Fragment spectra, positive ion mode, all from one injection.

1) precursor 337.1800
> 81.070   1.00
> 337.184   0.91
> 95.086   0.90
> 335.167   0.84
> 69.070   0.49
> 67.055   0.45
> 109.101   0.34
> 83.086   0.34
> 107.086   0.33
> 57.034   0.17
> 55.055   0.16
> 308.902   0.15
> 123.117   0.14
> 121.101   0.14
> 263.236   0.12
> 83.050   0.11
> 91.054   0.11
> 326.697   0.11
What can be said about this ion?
Fragments with one fitting formula: 123.117 C9H15+, 121.101 C9H13+, 109.101 C8H13+, 107.086 C8H11+, 95.086 C7H11+, 91.054 C7H7+, 83.086 C6H11+, 83.050 C5H7O+, 81.070 C6H9+, 69.070 C5H9+, 67.055 C5H7+, 57.034 C3H5O+, 55.055 C4H7+. tR 7.0 min.

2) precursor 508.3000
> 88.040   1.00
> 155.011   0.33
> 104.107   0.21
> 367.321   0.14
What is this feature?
Tentative composition C24H47NO8P+. Likely class: Glycerophospholipids. Estimated probability 0.81. tR 7.0 min.
Fragment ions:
- m/z 88.040 C3H6NO2+
- m/z 104.107 C5H14NO+
- m/z 155.011 C3H8O5P+
- m/z 367.321 C23H43O3+

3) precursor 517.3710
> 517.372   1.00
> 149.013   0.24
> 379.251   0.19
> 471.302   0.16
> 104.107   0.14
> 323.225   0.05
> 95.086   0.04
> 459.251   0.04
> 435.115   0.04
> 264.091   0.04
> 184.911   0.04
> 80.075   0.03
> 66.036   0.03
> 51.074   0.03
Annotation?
Composition C26H54NaO8+; not identified further. Another ion of the same compound would help confirm this. tR 7.0 min.

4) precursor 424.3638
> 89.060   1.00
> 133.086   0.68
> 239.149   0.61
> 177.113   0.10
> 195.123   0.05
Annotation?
[M+NH4]+ of C22H46O6; probably Laureth-5, CCCCCCCCCCCCOCCOCCOCCOCCOCCO or a near isomer. Likely class: Organooxygen compounds. Estimated probability 0.77. tR 7.0 min.
Structure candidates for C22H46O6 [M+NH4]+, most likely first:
- 0.48 Laureth-5, CCCCCCCCCCCCOCCOCCOCCOCCOCCO
- 0.17 CCCCCCCCCCC(C)OCCOCCOCCOCCOCCO
- 0.09 CCCCCCCCCC(CC)OCCOCCOCCOCCOCCO
- 0.04 CCCCCCCC(CCCC)OCCOCCOCCOCCOCCO
- 0.22 other
Fragment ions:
- m/z 195.123 C8H19O5+
- m/z 239.149 C10H23O6+

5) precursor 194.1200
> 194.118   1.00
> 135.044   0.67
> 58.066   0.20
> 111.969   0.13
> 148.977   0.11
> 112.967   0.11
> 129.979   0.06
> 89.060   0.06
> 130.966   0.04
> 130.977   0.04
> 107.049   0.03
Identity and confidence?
C11H16NO2+; most likely C11H15NO2 as [M+H]+. No structure assigned. Estimated probability 0.85. tR 7.0 min.
Structure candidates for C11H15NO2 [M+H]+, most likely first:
- 0.35 Butyl 4-aminobenzoate, CCCCOC(=O)c1ccc(N)cc1
- 0.04 pentyl pyridine-4-carboxylate, CCCCCOC(=O)c1ccncc1
- 0.61 other
Fragment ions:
- m/z 58.066 C3H8N+
- m/z 107.049 C7H7O+ (C4H9NO lost)
- m/z 135.044 C8H7O2+ (C3H9N lost)
- m/z 194.118 precursor

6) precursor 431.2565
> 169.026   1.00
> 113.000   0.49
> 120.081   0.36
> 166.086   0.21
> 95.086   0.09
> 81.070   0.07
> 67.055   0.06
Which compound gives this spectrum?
Fragments with one fitting formula: 120.081 C8H10N+, 95.086 C7H11+, 81.070 C6H9+, 67.055 C5H7+. Possible markers: 120.081 (phenylalanine immonium). tR 7.1 min.

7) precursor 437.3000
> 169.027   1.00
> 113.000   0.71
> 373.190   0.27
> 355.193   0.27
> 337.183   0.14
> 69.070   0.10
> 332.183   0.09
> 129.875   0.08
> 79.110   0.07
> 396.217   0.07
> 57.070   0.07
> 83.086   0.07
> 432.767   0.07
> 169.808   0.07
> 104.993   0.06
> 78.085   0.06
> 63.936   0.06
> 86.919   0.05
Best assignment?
Tentative composition C22H46O6P+. A better scan would help confirm this. Estimated probability 0.69. tR 7.1 min.
Structure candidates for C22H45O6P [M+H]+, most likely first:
- 0.11 CCCCCCCCC=CCCCCCCCCOCC(O)COP(=O)(O)OC (in silico)
- 0.89 other
Fragment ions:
- m/z 57.070 C4H9+
- m/z 69.070 C5H9+
- m/z 83.086 C6H11+
- m/z 113.000 CH6O4P+
- m/z 169.027 C4H10O5P+

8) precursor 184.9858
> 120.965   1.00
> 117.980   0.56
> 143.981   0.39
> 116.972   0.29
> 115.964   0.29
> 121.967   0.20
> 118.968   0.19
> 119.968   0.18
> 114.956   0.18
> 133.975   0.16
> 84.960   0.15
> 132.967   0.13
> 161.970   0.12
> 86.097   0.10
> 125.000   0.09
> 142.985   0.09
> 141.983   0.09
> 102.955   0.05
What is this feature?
Likely inorganic or metal-containing ion. A better scan would help confirm this. Estimated probability 0.78. tR 7.1 min.

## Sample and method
Species: Mus musculus
Instrument: Q Exactive
Run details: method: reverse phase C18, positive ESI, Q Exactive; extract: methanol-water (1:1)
Dataset: ABX 3D Mouse Plates 1-16
Keywords: 3DMouse
